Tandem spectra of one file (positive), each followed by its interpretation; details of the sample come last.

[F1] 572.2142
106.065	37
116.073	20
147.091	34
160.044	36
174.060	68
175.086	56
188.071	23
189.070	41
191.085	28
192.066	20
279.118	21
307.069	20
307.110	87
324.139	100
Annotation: Fragments with one fitting formula: 147.091 C9H11N2+, 106.065 C7H8N+. Retention 1.4 min.

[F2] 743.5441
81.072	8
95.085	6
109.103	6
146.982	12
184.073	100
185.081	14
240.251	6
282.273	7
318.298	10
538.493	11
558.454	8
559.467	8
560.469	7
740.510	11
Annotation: Fragments with one fitting formula: 95.085 C7H11+. Retention 7.9 min.

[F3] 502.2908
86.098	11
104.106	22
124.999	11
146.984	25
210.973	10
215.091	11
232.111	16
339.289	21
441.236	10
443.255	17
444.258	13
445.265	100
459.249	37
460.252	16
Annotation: Ion formula probably C23H46NNaO7P+. Retention 3.8 min.

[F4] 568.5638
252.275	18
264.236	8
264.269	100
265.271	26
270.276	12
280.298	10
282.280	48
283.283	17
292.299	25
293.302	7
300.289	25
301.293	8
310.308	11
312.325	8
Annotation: Ranked ion formulas (unconfirmed): C36H74NO3+ (score 0.51, explains 47%). Top candidate: [M+H]+ of C36H73NO3. If C36H74NO3+: fragment formulas: 312.325 C20H42NO+, 300.289 C18H38NO2+, 292.299 C20H38N+, 282.280 C18H36NO+, 280.298 C19H38N+, 264.269 C18H34N+. Retention 7.8 min.

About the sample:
Sample origin: Mus musculus
Acquired on: impact
Material: feces
Genotype: ApoE knockout
Study: ApoE-Knockout Mice Hypoxia Antibiotics
